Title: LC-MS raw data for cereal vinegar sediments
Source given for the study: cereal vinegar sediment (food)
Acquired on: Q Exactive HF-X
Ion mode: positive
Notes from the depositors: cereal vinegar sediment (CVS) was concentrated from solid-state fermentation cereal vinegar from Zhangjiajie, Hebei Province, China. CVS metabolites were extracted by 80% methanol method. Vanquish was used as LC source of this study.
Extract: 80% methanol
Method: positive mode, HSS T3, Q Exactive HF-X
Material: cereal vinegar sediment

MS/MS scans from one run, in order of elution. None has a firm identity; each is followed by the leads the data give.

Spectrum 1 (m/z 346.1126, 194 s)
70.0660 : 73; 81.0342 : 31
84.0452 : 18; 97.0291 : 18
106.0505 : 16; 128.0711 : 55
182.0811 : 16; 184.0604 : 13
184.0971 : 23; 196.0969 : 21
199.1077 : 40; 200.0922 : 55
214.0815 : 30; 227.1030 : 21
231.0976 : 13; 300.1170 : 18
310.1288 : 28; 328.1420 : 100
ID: Best ion formula, uncertain: C14H20NO9+. This ion alone may not settle the call.
Fragment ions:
200.0922 C9H14NO4+
196.0969 C10H14NO3+
184.0971 C9H14NO3+
184.0604 C8H10NO4+
182.0811 C9H12NO3+
128.0711 C6H10NO2+
106.0505 C3H8NO3+
97.0291 C5H5O2+
84.0452 C4H6NO+
81.0342 C5H5O+
70.0660 C4H8N+

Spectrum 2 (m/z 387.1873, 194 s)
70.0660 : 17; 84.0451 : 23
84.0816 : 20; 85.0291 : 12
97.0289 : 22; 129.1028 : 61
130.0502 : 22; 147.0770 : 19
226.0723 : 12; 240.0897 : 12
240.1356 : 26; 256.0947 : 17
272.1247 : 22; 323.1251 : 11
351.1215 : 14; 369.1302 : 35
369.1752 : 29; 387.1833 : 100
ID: By mass alone: 147.0770 C5H11N2O3+, 130.0502 C5H8NO3+, 129.1028 C6H13N2O+, 97.0289 C5H5O2+, 85.0291 C4H5O2+, 84.0816 C5H10N+, 84.0451 C4H6NO+, 70.0660 C4H8N+. Commonly read as 84.0816 (lysine or pipecolate immonium), 84.0451 (glutamate or glutamine fragment), 70.0660 (proline immonium), though other structures fit. Formula: undetermined. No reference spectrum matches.

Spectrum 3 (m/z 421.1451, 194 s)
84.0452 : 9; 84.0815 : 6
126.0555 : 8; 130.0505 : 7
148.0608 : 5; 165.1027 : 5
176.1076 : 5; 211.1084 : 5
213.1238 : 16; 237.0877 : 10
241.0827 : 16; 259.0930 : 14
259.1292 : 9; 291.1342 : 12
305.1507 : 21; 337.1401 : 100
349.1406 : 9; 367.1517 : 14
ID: Neutral losses: C6H10O5 to 259.0930, C6H12O6 to 241.0827. By mass alone: 130.0505 C5H8NO3+, 126.0555 C6H8NO2+, 84.0815 C5H10N+, 84.0452 C4H6NO+. Formula: undetermined. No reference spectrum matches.

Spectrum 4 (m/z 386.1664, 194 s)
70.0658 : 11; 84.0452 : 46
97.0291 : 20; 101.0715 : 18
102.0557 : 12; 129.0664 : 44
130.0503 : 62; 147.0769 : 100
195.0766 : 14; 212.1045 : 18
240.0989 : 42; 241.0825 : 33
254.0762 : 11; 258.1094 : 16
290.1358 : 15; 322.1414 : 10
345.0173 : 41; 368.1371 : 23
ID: Likely formula C15H23N5O7 ([M+H]+, ion C15H24N5O7+).
Fragment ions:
290.1358 C11H20N3O6+ loss of C4H4N2O
258.1094 C10H16N3O5+
241.0825 C10H13N2O5+
240.0989 C10H14N3O4+
212.1045 C9H14N3O3+
195.0766 C9H11N2O3+
147.0769 C5H11N2O3+
130.0503 C5H8NO3+
129.0664 C5H9N2O2+
102.0557 C4H8NO2+
101.0715 C4H9N2O+
97.0291 C5H5O2+
84.0452 C4H6NO+
70.0658 C4H8N+

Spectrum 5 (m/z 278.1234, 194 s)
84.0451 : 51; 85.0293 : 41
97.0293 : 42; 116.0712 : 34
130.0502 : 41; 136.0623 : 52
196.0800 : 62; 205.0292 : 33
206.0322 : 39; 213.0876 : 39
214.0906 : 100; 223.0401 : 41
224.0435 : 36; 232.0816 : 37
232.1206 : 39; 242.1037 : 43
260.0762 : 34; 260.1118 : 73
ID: Best ion formula, uncertain: C11H20NO7+.

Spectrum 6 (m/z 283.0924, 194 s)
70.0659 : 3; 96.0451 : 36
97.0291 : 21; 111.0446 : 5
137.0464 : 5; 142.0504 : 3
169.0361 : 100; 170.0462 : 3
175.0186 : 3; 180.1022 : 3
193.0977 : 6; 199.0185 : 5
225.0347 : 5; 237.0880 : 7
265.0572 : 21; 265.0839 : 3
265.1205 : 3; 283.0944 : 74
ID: Best ion formula, uncertain: C12H15N2O6+. This scan alone may not settle the call.

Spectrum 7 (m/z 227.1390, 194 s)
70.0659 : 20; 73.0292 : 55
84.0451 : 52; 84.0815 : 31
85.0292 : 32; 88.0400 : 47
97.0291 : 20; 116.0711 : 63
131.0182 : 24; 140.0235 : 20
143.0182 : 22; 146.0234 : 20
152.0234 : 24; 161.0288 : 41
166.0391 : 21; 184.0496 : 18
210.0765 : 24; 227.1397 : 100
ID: Likely formula C11H18N2O3 ([M+H]+, ion C11H19N2O3+).

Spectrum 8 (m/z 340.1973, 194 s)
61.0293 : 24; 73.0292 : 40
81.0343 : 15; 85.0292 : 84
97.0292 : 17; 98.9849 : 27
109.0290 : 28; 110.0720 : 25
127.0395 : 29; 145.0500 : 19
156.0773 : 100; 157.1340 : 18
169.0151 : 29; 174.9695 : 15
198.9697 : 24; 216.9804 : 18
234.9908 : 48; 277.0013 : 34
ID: By mass alone: 157.1340 C8H17N2O+, 156.0773 C6H10N3O2+, 127.0395 C6H7O3+, 110.0720 C5H8N3+, 109.0290 C6H5O2+, 97.0292 C5H5O2+, 85.0292 C4H5O2+, 81.0343 C5H5O+, 73.0292 C3H5O2+, 61.0293 C2H5O2+. Commonly read as 110.0720 (histidine immonium), though other structures fit. Formula: undetermined. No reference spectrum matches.

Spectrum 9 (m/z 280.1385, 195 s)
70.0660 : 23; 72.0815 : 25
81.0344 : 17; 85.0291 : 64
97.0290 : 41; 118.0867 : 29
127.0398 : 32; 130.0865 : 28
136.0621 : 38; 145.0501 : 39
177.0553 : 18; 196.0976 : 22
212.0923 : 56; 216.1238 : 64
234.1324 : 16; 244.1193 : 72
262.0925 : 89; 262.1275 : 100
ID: Likely formula C11H21NO7 ([M+H]+, ion C11H22NO7+).
Fragment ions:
244.1193 C11H18NO5+ loss of 2 H2O
216.1238 C10H18NO4+ loss of CH2O2 + H2O
212.0923 C10H14NO4+ loss of CH8O3
196.0976 C10H14NO3+ loss of CH8O4
177.0553 C10H9O3+
145.0501 C6H9O4+
130.0865 C6H12NO2+
127.0398 C6H7O3+
118.0867 C5H12NO2+
97.0290 C5H5O2+
85.0291 C4H5O2+
81.0344 C5H5O+
72.0815 C4H10N+
70.0660 C4H8N+

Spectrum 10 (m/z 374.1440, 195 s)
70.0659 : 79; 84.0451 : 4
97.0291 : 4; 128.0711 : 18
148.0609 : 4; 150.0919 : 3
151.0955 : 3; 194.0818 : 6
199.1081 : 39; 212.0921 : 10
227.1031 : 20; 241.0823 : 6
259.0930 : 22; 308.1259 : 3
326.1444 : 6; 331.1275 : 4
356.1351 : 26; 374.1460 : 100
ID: Neutral losses: H2O to 356.1351, C6H10O5 to 212.0921. By mass alone: 128.0711 C6H10NO2+, 70.0659 C4H8N+. Commonly read as 70.0659 (proline immonium), though other structures fit. Formula: undetermined. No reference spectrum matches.

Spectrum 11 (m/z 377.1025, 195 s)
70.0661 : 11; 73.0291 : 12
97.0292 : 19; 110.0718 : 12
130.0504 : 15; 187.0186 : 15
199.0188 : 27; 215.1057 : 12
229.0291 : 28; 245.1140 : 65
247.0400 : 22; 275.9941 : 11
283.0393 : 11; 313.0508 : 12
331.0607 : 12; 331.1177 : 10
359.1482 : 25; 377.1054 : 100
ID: By mass alone: 130.0504 C5H8NO3+, 110.0718 C5H8N3+, 97.0292 C5H5O2+, 73.0291 C3H5O2+, 70.0661 C4H8N+. Commonly read as 110.0718 (histidine immonium), 70.0661 (proline immonium), though other structures fit. Formula: undetermined. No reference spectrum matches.

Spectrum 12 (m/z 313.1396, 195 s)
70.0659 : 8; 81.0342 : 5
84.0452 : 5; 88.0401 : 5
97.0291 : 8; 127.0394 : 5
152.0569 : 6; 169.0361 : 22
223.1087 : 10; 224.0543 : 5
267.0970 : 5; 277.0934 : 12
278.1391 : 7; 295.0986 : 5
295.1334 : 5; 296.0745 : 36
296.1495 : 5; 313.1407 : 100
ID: Best ion formula, uncertain: C14H21N2O6+. This ion alone may not settle the call.

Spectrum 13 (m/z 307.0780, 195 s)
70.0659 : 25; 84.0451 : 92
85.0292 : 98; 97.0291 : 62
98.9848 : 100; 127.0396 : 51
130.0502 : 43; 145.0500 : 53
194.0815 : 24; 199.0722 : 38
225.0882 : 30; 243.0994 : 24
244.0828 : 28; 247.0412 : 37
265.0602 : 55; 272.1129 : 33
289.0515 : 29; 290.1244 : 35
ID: By mass alone: 130.0502 C5H8NO3+, 127.0396 C6H7O3+, 97.0291 C5H5O2+, 85.0292 C4H5O2+, 84.0451 C4H6NO+, 70.0659 C4H8N+. Commonly read as 84.0451 (glutamate or glutamine fragment), 70.0659 (proline immonium), though other structures fit. Formula: undetermined. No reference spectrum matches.

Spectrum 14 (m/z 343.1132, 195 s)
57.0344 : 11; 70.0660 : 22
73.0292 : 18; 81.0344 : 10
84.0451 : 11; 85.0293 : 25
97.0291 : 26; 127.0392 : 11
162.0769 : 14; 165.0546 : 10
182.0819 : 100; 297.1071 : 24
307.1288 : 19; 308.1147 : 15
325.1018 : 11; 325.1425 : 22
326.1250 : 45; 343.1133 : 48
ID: By mass alone: 162.0769 C6H12NO4+, 97.0291 C5H5O2+, 85.0293 C4H5O2+, 84.0451 C4H6NO+, 81.0344 C5H5O+, 73.0292 C3H5O2+, 70.0660 C4H8N+. Commonly read as 70.0660 (proline immonium), though other structures fit. Formula: undetermined. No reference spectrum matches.

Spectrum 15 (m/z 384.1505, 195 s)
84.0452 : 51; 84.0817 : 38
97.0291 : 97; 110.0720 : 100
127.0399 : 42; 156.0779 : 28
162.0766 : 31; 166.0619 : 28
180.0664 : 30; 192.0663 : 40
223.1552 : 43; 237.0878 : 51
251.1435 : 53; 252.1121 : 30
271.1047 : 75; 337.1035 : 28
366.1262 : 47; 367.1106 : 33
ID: Best ion formula, uncertain: C14H26NO11+. This ion alone may not settle the call.
Fragment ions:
271.1047 C9H19O9+
223.1552 C10H23O5+
192.0663 C10H10NO3+
180.0664 C9H10NO3+
162.0766 C6H12NO4+
127.0399 C6H7O3+
97.0291 C5H5O2+
84.0817 C5H10N+
84.0452 C4H6NO+

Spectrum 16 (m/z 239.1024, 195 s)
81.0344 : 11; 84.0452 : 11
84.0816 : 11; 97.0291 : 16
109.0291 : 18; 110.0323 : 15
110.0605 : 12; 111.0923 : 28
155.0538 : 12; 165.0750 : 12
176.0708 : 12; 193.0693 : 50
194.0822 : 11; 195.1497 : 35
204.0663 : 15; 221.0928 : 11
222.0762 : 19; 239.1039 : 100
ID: Likely formula C11H14N2O4 ([M+H]+, ion C11H15N2O4+).
Fragment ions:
239.1039 precursor
222.0762 C11H12NO4+ loss of NH3
221.0928 C11H13N2O3+ loss of H2O
204.0663 C11H10NO3+ loss of H2O + NH3
194.0822 C10H12NO3+ loss of CH3NO
176.0708 C10H10NO2+ loss of CH5NO2
111.0923 C6H11N2+
110.0605 C6H8NO+
109.0291 C6H5O2+
97.0291 C5H5O2+
84.0816 C5H10N+
84.0452 C4H6NO+
81.0344 C5H5O+

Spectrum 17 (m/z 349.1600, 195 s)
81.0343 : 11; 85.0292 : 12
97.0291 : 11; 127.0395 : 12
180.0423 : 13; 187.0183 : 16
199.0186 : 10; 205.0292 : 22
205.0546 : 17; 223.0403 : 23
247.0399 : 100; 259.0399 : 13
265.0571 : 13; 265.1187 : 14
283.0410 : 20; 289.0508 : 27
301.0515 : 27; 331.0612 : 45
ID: Composition C14H25N2O8+; not identified further. This scan alone may not settle the call.

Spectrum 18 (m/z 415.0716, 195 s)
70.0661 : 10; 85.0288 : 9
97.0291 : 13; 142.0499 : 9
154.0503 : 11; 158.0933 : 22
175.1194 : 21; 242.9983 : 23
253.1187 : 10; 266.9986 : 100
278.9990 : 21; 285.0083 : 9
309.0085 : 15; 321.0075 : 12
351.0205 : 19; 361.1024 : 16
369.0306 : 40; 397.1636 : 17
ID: Neutral losses: C2H6O to 369.0306. By mass alone: 158.0933 C6H12N3O2+, 154.0503 C7H8NO3+, 142.0499 C6H8NO3+, 97.0291 C5H5O2+, 85.0288 C4H5O2+, 70.0661 C4H8N+. Formula: undetermined. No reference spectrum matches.

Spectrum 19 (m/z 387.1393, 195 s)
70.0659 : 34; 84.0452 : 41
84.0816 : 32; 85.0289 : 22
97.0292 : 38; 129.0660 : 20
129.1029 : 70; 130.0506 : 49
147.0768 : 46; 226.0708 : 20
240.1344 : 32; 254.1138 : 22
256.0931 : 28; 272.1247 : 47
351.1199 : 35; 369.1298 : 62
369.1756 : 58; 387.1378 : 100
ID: Neutral losses: H2O to 369.1298, 2 H2O to 351.1199. By mass alone: 147.0768 C5H11N2O3+, 130.0506 C5H8NO3+, 129.1029 C6H13N2O+, 129.0660 C5H9N2O2+, 97.0292 C5H5O2+, 85.0289 C4H5O2+, 84.0816 C5H10N+, 84.0452 C4H6NO+, 70.0659 C4H8N+. Commonly read as 84.0816 (lysine or pipecolate immonium), 84.0452 (glutamate or glutamine fragment), 70.0659 (proline immonium), though other structures fit. Formula: undetermined. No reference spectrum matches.

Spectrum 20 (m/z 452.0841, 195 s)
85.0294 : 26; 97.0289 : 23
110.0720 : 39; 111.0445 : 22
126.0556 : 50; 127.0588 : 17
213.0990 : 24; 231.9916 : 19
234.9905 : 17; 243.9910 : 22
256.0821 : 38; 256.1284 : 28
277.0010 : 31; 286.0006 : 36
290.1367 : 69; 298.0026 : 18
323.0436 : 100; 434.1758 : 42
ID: Neutral losses: C5H7NO3 to 323.0436. By mass alone: 126.0556 C6H8NO2+, 111.0445 C6H7O2+, 110.0720 C5H8N3+, 97.0289 C5H5O2+, 85.0294 C4H5O2+. Commonly read as 110.0720 (histidine immonium), though other structures fit. Formula: undetermined. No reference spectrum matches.

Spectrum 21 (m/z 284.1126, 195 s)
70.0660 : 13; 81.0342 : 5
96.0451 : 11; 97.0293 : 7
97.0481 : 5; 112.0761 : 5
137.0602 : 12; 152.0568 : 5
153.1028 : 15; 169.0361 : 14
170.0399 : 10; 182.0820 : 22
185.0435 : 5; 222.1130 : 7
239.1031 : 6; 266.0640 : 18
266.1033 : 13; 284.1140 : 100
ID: Best ion formula, uncertain: C13H18NO6+. This scan alone may not settle the call.
Fragment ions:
284.1140 precursor
266.1033 C13H16NO5+ loss of H2O
222.1130 C12H16NO3+ loss of CH2O3
182.0820 C9H12NO3+
152.0568 C4H10NO5+
137.0602 C8H9O2+
112.0761 C6H10NO+
97.0293 C5H5O2+
96.0451 C5H6NO+
81.0342 C5H5O+
70.0660 C4H8N+

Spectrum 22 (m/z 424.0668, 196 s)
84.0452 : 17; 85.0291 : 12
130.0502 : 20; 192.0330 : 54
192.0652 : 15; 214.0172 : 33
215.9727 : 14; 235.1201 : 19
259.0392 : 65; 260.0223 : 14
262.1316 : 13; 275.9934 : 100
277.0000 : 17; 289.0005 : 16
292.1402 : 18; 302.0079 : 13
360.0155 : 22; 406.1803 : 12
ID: By mass alone: 130.0502 C5H8NO3+, 85.0291 C4H5O2+, 84.0452 C4H6NO+. Commonly read as 84.0452 (glutamate or glutamine fragment), though other structures fit. Formula: undetermined. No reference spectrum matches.

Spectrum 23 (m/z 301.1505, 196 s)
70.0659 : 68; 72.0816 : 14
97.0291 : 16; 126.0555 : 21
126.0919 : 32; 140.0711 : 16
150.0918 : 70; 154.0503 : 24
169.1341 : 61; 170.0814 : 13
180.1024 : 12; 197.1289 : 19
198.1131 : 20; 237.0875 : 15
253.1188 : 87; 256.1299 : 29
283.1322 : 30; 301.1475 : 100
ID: Neutral losses: CH3NO to 256.1299. By mass alone: 169.1341 C9H17N2O+, 154.0503 C7H8NO3+, 140.0711 C7H10NO2+, 126.0919 C7H12NO+, 126.0555 C6H8NO2+, 97.0291 C5H5O2+, 72.0816 C4H10N+, 70.0659 C4H8N+. Commonly read as 70.0659 (proline immonium), though other structures fit. Candidate ion formulas, none certain: C12H21N4O5+ (score 0.40, explains 91%). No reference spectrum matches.

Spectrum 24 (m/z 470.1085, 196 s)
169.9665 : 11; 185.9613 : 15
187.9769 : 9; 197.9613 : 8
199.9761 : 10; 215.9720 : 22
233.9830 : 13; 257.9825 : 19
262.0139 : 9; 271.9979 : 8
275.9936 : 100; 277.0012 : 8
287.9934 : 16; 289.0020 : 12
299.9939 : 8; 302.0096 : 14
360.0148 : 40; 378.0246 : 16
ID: Probably not a sample metabolite as such: iron adduct ion, FeC16H30O12+.

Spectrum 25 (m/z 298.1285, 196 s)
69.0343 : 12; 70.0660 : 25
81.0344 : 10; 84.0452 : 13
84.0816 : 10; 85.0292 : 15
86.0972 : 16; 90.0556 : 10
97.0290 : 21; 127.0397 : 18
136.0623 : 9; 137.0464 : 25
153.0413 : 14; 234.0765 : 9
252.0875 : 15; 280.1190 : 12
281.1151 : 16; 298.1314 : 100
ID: Best ion formula, uncertain: C14H20NO6+. This scan alone may not settle the call.
Fragment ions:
298.1314 precursor
280.1190 C14H18NO5+ loss of H2O
252.0875 C12H14NO5+ loss of C2H6O
234.0765 C12H12NO4+ loss of C2H8O2
127.0397 C6H7O3+
97.0290 C5H5O2+
90.0556 C3H8NO2+
86.0972 C5H12N+
85.0292 C4H5O2+
84.0816 C5H10N+
84.0452 C4H6NO+
81.0344 C5H5O+
70.0660 C4H8N+
69.0343 C4H5O+
